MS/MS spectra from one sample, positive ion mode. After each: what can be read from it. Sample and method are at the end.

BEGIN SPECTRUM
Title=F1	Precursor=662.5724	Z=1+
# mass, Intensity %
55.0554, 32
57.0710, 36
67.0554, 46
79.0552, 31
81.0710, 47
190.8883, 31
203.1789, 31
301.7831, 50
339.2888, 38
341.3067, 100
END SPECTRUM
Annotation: Ion C41H76NO5+, likely [M+NH4]+ of C41H72O5; structure open. (p = 0.83). Elutes at 4.7 min. CE 40.

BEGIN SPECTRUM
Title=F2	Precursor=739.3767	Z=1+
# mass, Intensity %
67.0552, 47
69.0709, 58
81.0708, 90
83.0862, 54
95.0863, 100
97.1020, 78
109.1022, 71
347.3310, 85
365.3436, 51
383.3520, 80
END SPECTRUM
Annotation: Small ions: 109.1022 C8H13+, 97.1020 C7H13+, 95.0863 C7H11+, 81.0708 C6H9+, 69.0709 C5H9+. Formula: undetermined. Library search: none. Elutes at 4.6 min. CE 40.

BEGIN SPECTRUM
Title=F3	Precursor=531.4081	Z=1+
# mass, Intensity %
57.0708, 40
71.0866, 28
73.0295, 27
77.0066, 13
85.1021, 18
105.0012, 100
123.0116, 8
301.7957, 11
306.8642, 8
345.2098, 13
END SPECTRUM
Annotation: Likely CCCCCCCCCCCCOC(=O)CCSCCC(=O)OCCCCCCC(O)CCCCC or a close isomer (C30H58O5S, [M+H]+). Likely class: Carboxylic acids and derivatives. (p = 0.85). Elutes at 4.6 min. CE 40.
Chance of each structure for C30H58O5S [M+H]+: Didodecyl 3,3'-sulphinylbispropionate, CCCCCCCCCCCCOC(=O)CC[S+]([O-])CCC(=O)OCCCCCCCCCCCC 0.30; CCCCCCCCCCCCOC(=O)CCSCCC(=O)OCCCCCCC(O)CCCCC 0.05; CCCCCCCCCCCCOC(=O)CCSCC(O)C(=O)OCCCCCCCCCCCC 0.04; CC(C)CCCCCCCCCOC(=O)CC[S+]([O-])CCC(=O)OCCCCCCCCCC(C)C (in silico) 0.03; CCCCCCCCCCCCOC(=O)CCSCCC(=O)OCCCCCCCCCCCCO (in silico) 0.03; not listed 0.55

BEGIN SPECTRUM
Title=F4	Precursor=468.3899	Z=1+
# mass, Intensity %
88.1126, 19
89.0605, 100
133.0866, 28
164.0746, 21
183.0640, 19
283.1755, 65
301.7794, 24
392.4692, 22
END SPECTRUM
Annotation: Tentative composition C24H54NO7+. This scan alone may not settle the call. Elutes at 4.5 min. CE 40.

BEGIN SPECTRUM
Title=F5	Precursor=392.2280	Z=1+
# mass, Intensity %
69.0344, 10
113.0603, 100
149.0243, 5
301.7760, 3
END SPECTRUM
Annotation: [M+NH4]+ of C18H30O8; best candidate, uncertain: C=C(C)C(=O)OCCOCCOCCOCCOCCOC(=O)C(=C)C. (p = 0.68). Elutes at 4.5 min. CE 40.
Chance of each structure for C18H30O8 [M+NH4]+: C=C(C)C(=O)OCCOCCOCCOCCOCCOC(=O)C(=C)C 0.68; not listed 0.32

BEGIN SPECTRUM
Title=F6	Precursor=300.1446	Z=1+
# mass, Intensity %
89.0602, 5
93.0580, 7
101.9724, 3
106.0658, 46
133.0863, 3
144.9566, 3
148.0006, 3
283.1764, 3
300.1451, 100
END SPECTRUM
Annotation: Small ions: 133.0863 C6H13O3+, 106.0658 C7H8N+, 89.0602 C4H9O2+. Ranked ion formulas (unconfirmed): C14H22NO6+, score 0.71. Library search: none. Elutes at 4.5 min. CE 40.

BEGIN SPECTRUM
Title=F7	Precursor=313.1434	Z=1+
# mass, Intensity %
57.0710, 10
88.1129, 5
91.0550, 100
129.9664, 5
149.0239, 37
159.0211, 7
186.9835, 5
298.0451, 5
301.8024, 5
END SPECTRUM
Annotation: Likely Benzyl butyl phthalate, CCCCOC(=O)c1ccccc1C(=O)OCc1ccccc1 or a close isomer (C19H20O4, [M+H]+). Likely class: Benzene and substituted derivatives. (p = 0.81). Elutes at 4.5 min. CE 40.
Chance of each structure for C19H20O4 [M+H]+: Benzyl butyl phthalate, CCCCOC(=O)c1ccccc1C(=O)OCc1ccccc1 0.81; not listed 0.19

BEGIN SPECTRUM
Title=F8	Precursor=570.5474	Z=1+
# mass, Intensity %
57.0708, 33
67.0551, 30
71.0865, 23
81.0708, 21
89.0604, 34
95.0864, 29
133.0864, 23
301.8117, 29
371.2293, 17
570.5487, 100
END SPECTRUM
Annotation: Small ions: 133.0864 C6H13O3+, 95.0864 C7H11+, 89.0604 C4H9O2+, 71.0865 C5H11+, 67.0551 C5H7+. Commonly read as 133.0864 (polyethylene glycol unit), 89.0604 (polyethylene glycol unit), though other structures fit. Formula: undetermined. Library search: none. Elutes at 4.6 min. CE 40.

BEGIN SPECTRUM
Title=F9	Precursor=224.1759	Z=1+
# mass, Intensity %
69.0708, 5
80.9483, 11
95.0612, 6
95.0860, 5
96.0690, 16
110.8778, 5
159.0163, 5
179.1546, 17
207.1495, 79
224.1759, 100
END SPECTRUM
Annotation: Losses from the precursor: NH3 to 207.1495, CH3NO to 179.1546. Tentative composition C12H22N3O+. This spectrum alone may not be enough to confirm it. Elutes at 4.6 min. CE 40.

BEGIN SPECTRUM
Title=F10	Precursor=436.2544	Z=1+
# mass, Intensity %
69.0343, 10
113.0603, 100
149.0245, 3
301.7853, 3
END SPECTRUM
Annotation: Ion C20H38NO9+, likely [M+NH4]+ of C20H34O9; structure open. Likely class: Carboxylic acids and derivatives. (p = 0.87). Elutes at 4.7 min. CE 40.
Chance of each structure for C20H34O9 [M+NH4]+: C=C(C)C(=O)OCCOCCOCCOCCOCCOCCOC(=O)C(=C)C 0.57; not listed 0.43

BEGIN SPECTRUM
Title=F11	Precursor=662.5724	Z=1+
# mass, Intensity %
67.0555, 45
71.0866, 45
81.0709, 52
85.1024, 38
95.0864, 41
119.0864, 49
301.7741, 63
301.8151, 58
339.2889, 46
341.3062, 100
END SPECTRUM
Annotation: Tentative composition C41H76NO5+. (p = 0.85). Elutes at 4.5 min. CE 40.

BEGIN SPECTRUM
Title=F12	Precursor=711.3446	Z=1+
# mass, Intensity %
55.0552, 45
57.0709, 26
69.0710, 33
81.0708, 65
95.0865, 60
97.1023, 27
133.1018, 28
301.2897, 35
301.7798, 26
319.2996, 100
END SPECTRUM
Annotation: Small ions: 133.1018 C10H13+, 97.1023 C7H13+, 95.0865 C7H11+, 81.0708 C6H9+. Formula: undetermined. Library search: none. Elutes at 4.6 min. CE 40.

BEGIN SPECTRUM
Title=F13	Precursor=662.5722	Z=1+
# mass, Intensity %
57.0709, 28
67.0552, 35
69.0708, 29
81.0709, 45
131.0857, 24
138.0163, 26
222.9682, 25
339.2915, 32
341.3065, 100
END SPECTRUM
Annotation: Ion C41H76NO5+, likely [M+NH4]+ of C41H72O5; structure open. (p = 0.81). Elutes at 4.6 min. CE 40.

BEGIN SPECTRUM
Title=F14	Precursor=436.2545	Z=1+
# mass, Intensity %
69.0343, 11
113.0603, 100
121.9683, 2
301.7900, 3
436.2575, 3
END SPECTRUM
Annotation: Ion C20H38NO9+, likely [M+NH4]+ of C20H34O9; structure open. Likely class: Carboxylic acids and derivatives. (p = 0.87). Elutes at 4.6 min. CE 40.
Chance of each structure for C20H34O9 [M+NH4]+: C=C(C)C(=O)OCCOCCOCCOCCOCCOCCOC(=O)C(=C)C 0.57; not listed 0.43

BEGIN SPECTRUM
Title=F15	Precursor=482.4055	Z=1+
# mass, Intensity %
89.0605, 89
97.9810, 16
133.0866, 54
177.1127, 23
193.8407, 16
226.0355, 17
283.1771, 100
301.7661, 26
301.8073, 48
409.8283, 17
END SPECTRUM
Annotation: Tentatively CCCCCCCCCCCCCOCCOCCOCCOCCOCCOCCO or a related isomer (C25H52O7, [M+NH4]+). Likely class: Organooxygen compounds. (p = 0.51). Elutes at 4.6 min. CE 40.
Chance of each structure for C25H52O7 [M+NH4]+: CCCCCCCCCCCCCOCCOCCOCCOCCOCCOCCO 0.30; not listed 0.70

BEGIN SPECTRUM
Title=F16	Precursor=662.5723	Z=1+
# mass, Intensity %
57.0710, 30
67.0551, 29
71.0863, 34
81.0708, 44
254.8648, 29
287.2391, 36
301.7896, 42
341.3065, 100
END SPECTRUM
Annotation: Ion C41H76NO5+, likely [M+NH4]+ of C41H72O5; structure open. (p = 0.79). Elutes at 4.5 min. CE 40.

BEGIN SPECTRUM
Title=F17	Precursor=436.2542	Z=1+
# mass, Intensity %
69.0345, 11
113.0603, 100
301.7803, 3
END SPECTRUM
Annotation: [M+NH4]+ of C20H34O9; best candidate, uncertain: C=C(C)C(=O)OCCOCCOCCOCCOCCOCCOC(=O)C(=C)C. Likely class: Carboxylic acids and derivatives. (p = 0.68). Elutes at 4.6 min. CE 40.
Chance of each structure for C20H34O9 [M+NH4]+: C=C(C)C(=O)OCCOCCOCCOCCOCCOCCOC(=O)C(=C)C 0.68; not listed 0.32

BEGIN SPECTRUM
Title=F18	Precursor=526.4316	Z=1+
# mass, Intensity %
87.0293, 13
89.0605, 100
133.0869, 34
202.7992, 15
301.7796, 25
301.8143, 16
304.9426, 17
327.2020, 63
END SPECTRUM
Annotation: Ion C27H60NO8+, likely [M+NH4]+ of C27H56O8; structure open. Elutes at 4.7 min. CE 40.

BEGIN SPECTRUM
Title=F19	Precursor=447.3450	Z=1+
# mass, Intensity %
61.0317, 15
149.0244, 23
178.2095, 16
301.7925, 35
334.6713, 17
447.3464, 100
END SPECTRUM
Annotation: Tentative composition C26H48NaO4+. Elutes at 4.5 min. CE 40.

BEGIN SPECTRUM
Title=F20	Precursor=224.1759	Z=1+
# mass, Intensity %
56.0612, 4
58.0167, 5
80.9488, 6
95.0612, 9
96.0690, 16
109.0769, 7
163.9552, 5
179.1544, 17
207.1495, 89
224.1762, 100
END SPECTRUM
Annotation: Losses from the precursor: NH3 to 207.1495, CH3NO to 179.1544. Tentative composition C12H22N3O+. This spectrum alone may not be enough to confirm it. Elutes at 4.7 min. CE 40.

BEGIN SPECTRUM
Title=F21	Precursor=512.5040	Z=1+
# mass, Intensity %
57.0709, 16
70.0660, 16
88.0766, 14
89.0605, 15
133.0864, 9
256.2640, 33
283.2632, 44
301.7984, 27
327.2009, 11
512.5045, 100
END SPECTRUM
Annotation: Ion formula C32H66NO3+; adduct and structure open. Elutes at 4.6 min. CE 40.

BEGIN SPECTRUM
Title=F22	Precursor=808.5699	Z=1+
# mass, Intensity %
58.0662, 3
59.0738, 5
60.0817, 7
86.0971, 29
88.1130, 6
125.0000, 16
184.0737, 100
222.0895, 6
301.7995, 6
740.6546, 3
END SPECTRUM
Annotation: Tentatively CCCCCCCCCCCCCCCC(=O)OCC(COP(=O)([O-])OCC[N+](C)(C)C)OC(=O)CCCCCCCC1OOC(CCCCCCCC)O1 or a related isomer (C42H82NO11P, [M+H]+). Likely class: Glycerophospholipids. (p = 0.53). Elutes at 4.6 min. CE 40.
Chance of each structure for C42H82NO11P [M+H]+: CCCCCCCCCCCCCCCC(=O)OCC(COP(=O)([O-])OCC[N+](C)(C)C)OC(=O)CCCCCCCC1OOC(CCCCCCCC)O1 0.33; not listed 0.67

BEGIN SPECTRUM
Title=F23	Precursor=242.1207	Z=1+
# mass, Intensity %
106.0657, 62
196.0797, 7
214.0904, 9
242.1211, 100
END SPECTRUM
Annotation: Losses from the precursor: C2H4 to 214.0904, C2H6O to 196.0797. Ion C12H20NO2S+, likely [M+H]+ of C12H19NO2S; structure open. This scan alone may not settle the call. (p = 0.73). Elutes at 4.7 min. CE 40.

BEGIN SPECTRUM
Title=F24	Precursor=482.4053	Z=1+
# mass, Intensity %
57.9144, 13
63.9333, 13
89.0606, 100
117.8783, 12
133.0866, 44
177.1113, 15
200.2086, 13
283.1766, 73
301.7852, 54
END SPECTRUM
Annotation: Ion C25H56NO7+, likely [M+NH4]+ of C25H52O7; structure open. Likely class: Organooxygen compounds. This scan alone may not settle the call. (p = 0.87). Elutes at 4.6 min. CE 40.
Chance of each structure for C25H52O7 [M+NH4]+: CCCCCCCCCCCCCOCCOCCOCCOCCOCCOCCO 0.25; CCCCCCCCCCCC(C)OCCOCCOCCOCCOCCOCCO (in silico) 0.05; not listed 0.70

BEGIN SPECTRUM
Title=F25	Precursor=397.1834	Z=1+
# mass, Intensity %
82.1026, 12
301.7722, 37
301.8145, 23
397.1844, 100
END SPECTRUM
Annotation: Ion formula C18H30NaO8+; adduct and structure open. This ion alone may not settle the call. Elutes at 4.7 min. CE 40.

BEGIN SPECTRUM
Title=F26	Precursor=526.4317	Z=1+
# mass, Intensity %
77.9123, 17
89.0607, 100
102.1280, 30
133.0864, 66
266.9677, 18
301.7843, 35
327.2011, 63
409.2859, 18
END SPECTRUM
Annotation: Ion formula C27H60NO8+; adduct and structure open. This scan alone may not settle the call. (p = 0.92). Elutes at 4.5 min. CE 40.

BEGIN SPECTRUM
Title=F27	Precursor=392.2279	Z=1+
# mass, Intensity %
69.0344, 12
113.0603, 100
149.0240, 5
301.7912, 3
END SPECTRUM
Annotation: Tentatively C=C(C)C(=O)OCCOCCOCCOCCOCCOC(=O)C(=C)C or a related isomer (C18H30O8, [M+NH4]+). (p = 0.52). Elutes at 4.6 min. CE 40.
Chance of each structure for C18H30O8 [M+NH4]+: C=C(C)C(=O)OCCOCCOCCOCCOCCOC(=O)C(=C)C 0.37; not listed 0.63

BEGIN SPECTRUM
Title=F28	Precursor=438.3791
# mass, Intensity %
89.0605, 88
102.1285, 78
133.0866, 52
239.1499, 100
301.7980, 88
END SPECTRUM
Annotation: Tentative composition C23H52NO6+. Likely class: Organooxygen compounds. (p = 0.75). Elutes at 4.6 min. CE 40.

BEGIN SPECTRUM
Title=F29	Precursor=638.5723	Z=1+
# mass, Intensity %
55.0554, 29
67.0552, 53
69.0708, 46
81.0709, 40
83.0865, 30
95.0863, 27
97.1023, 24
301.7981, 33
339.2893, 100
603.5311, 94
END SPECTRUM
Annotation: Ion formula C39H76NO5+; adduct and structure open. Elutes at 4.5 min. CE 40.

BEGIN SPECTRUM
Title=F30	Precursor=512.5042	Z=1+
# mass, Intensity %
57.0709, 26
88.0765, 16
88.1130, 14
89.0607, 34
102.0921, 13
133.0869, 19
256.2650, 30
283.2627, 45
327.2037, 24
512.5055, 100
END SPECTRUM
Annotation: Ion formula C32H66NO3+; adduct and structure open. Likely class: Fatty Acyls. (p = 0.99). Elutes at 4.5 min. CE 40.

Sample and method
MS platform: Thermo Q Exactive HF hybrid Orbitrap
Run details: run type: blank
Title: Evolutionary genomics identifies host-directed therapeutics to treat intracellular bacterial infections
